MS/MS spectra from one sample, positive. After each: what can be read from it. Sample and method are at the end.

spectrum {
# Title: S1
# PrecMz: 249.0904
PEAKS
55.056;13,
56.048;33,
61.013;13,
68.048;31 C4H6N+,
72.081;100 C4H10N+,
80.047;13,
86.989;18 C3H3OS+,
88.022;18 C3H6NS+,
91.052;55,
95.051;22,
114.037;50 C5H8NS+,
114.055;32 C5H8NO2+,
116.010;22,
116.022;26,
119.047;22 C8H7O+,
123.041;18 C2H7N2O4+,
128.052;18 C6H10NS+,
136.076;93 C8H10NO+
}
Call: Tentative composition C9H17N2O4S+. Likely class: Carboxylic acids and derivatives. A better scan would help confirm this. tR 224 s.
Chance of each structure for C9H16N2O4S [M+H]+: 2-[(2-acetamidoacetyl)amino]-4-methylsulfanylbutanoic acid, CSCCC(NC(=O)CNC(C)=O)C(=O)O 0.11 | CSCCC(NC(=O)C(N)C(C)=O)C(=O)O (in silico) 0.03 | other 0.86

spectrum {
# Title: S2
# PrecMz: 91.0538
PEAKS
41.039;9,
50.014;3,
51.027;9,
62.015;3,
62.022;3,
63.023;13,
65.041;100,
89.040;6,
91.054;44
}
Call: Tentative composition C7H7+. May be an in-source fragment. Much of the strong signal is not assigned to this ion. tR 225 s.

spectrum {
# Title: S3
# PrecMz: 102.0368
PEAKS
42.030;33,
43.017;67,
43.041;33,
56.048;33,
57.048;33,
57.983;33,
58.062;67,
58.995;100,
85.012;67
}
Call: Tentative composition C4H8NS+. May be an in-source fragment. Much of the strong signal is not assigned to this ion. tR 225 s.

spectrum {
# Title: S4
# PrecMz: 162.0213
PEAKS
44.050;100 C2H6N+,
68.049;100 C4H6N+ (CH2O3S lost),
77.040;100,
88.022;100 C3H6NS+ (C2H2O3 lost)
}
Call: Tentative composition C5H8NO3S+. May be an in-source fragment. tR 226 s.

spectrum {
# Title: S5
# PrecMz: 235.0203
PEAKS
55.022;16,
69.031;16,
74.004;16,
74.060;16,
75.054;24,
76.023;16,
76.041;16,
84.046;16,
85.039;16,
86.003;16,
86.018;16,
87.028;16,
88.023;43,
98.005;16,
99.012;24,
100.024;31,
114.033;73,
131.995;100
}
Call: By mass alone: 85.039 C3H5N2O+, 75.054 C2H7N2O+. tR 226 s.

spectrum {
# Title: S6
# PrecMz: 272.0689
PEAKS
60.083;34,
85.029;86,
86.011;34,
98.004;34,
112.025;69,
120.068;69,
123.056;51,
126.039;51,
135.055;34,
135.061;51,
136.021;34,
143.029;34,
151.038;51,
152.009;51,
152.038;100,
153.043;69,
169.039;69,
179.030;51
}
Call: By mass alone: 85.029 C4H5O2+. tR 226 s.

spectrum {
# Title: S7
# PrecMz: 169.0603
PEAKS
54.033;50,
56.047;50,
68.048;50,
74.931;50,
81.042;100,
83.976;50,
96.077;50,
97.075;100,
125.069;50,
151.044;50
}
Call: The ion is C7H9N2O3+. A better scan would help confirm this. tR 226 s.

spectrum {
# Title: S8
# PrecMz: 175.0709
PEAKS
41.037;5 C3H5+,
43.028;5,
44.013;5 CH2NO+,
60.058;19,
61.039;9,
69.032;9 C4H5O+,
70.027;9,
70.065;100 C4H8N+,
71.009;5,
77.036;5,
83.064;5,
85.031;23,
86.054;5,
97.030;23,
97.038;9 C4H5N2O+ (C2H6O3 lost),
104.047;5,
112.092;9,
115.042;9
}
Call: Tentative composition C6H11N2O4+. This spectrum alone may not be enough to confirm it. The spectrum may be mixed. tR 226 s.
Chance of each structure: [(3R,4S,5R)-3,4-dihydroxy-5-(hydroxymethyl)oxolan-2-yl]urea, NC(=O)NC1OC(CO)C(O)C1O as [M+H-H2O]+ 0.13 | NC1=NC2OC(CO)C(O)C2O1 as [M+H]+ 0.12 | NC1=NC2OCC(O)(CO)C2O1 as [M+H]+ 0.05 | NC1=NC2OCC(O)C(O)C2O1 as [M+H]+ 0.03 | other 0.67

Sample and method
Organism or sample type: Homo sapiens
Instrument: ABI Sciex 6600 TripleTOF
Study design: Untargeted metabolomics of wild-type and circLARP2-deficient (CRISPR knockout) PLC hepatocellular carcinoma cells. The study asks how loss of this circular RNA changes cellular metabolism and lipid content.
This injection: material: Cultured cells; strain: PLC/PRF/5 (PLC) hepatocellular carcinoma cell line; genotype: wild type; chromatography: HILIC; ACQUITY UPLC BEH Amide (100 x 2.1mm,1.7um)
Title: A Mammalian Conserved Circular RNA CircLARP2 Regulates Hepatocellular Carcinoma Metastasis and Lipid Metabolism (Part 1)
